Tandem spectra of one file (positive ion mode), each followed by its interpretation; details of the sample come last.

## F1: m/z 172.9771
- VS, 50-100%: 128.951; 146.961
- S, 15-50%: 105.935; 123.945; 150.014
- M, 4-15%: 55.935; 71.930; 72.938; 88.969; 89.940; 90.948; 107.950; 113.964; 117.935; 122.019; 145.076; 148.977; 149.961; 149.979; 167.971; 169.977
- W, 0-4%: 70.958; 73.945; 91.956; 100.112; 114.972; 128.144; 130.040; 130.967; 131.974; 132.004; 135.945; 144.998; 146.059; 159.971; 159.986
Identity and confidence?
Reads as inorganic or metal-containing ion. (p = 0.80). Elutes at 6.7 min.

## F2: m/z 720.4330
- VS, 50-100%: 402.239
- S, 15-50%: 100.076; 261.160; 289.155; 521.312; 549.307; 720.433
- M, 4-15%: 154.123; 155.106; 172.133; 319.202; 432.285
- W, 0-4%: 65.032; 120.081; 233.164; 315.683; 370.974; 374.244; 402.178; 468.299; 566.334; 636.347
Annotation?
[M+H]+ of C40H57N5O7; a weak lead is Carfilzomib, CC(C)CC(NC(=O)C(CCc1ccccc1)NC(=O)CN1CCOCC1)C(=O)NC(Cc1ccccc1)C(=O)NC(CC(C)C)C(=O)C1(C)CO1 or something close to it. Class: Polypeptides. (p = 0.70). Elutes at 6.6 min.
Possible structures for C40H57N5O7 [M+H]+ (probability): 0.70 Carfilzomib, CC(C)CC(NC(=O)C(CCc1ccccc1)NC(=O)CN1CCOCC1)C(=O)NC(Cc1ccccc1)C(=O)NC(CC(C)C)C(=O)C1(C)CO1; 0.30 something else
Peak formulas, by exact mass: m/z 720.433 C40H58N5O7+ precursor; m/z 549.307 C31H41N4O5+; m/z 521.312 C30H41N4O4+; m/z 402.239 C22H32N3O4+; m/z 319.202 C18H27N2O3+; m/z 289.155 C16H21N2O3+; m/z 261.160 C15H21N2O2+; m/z 172.133 C9H18NO2+; m/z 155.106 C9H15O2+; m/z 154.123 C9H16NO+; m/z 100.076 C5H10NO+

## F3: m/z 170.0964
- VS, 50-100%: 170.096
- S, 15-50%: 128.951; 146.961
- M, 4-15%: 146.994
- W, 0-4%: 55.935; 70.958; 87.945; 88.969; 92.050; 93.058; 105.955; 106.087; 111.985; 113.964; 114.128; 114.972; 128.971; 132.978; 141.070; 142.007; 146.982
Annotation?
Best ion formula, uncertain: C12H12N+. Elutes at 6.7 min.

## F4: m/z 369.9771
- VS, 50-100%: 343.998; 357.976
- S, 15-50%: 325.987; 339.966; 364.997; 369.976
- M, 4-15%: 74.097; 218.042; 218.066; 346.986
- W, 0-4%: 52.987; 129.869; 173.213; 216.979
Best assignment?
Likely iron adduct ion: FeC16H10O7+. (p = 0.57). Elutes at 6.8 min.

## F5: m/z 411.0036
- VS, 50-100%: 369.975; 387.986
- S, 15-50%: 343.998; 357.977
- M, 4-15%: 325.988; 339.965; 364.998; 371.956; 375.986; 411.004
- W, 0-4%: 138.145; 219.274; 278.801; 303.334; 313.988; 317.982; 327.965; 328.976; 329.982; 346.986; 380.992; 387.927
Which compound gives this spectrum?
Reads as inorganic or metal-containing ion. (p = 0.80). Elutes at 6.8 min.

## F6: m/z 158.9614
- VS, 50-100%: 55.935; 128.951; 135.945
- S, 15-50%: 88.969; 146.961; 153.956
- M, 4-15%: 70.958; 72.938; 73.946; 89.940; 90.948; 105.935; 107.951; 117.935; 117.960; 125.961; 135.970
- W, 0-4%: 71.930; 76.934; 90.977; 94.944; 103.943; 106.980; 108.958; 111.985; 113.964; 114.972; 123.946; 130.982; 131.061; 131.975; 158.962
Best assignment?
Reads as inorganic or metal-containing ion. (p = 0.80). Elutes at 6.7 min.

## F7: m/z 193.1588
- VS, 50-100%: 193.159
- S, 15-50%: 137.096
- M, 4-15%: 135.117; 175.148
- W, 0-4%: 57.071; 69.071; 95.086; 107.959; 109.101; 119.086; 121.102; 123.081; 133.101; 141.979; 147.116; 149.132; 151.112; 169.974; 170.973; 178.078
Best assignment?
Likely formula C13H20O ([M+H]+, ion C13H21O+). (p = 0.79). Elutes at 6.6 min.
Possible structures for C13H20O [M+H]+ (probability): 0.42 Ionone, CC(=O)C=CC1C(C)=CCCC1(C)C; 0.04 3,5,5-trimethyl-6-(2-methylprop-1-enyl)cyclohex-3-en-1-one, CC(C)=CC1C(=O)CC(C)=CC1(C)C; 0.54 something else
Peak formulas, by exact mass: m/z 193.159 C13H21O+ precursor; m/z 175.148 C13H19+ (loss of H2O); m/z 151.112 C10H15O+ (loss of C3H6); m/z 137.096 C9H13O+ (loss of C4H8); m/z 135.117 C10H15+ (loss of C3H6O); m/z 133.101 C10H13+ (loss of C3H8O); m/z 121.102 C9H13+ (loss of C4H8O); m/z 119.086 C9H11+ (loss of C4H10O); m/z 109.101 C8H13+ (loss of C5H8O)

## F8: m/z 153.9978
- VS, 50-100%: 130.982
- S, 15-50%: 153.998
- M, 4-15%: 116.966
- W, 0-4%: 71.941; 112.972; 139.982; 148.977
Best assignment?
Reads as inorganic or metal-containing ion. (p = 0.80). Elutes at 6.6 min.

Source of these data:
MS platform: Q Exactive HF
Preparation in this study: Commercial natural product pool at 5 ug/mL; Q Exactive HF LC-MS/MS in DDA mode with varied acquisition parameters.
Method: DDA, NCE 20
Dose: 5 ug/mL
Material: commercial natural products pool
Study: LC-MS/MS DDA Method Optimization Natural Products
Tags: Natural compounds, Parameters, DDA
